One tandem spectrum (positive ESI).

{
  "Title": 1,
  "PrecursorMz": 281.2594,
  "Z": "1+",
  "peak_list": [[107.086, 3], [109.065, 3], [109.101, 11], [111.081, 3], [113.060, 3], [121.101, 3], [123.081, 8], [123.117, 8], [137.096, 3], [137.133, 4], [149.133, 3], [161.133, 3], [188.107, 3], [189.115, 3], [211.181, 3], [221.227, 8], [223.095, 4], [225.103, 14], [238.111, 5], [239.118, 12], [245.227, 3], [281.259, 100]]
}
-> Fragments with one fitting formula: 149.133 C11H17+, 137.133 C10H17+, 137.096 C9H13O+, 123.117 C9H15+, 111.081 C7H11O+, 109.101 C8H13+, 109.065 C7H9O+, 107.086 C8H11+. No confident formula. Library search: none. RT 450 s.

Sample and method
Instrument: Q Exactive
Run type: blank
Method: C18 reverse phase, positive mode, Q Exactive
Project: Populus trees 153 microbial isolates
Keywords: Populus tree, Plant-microbiome
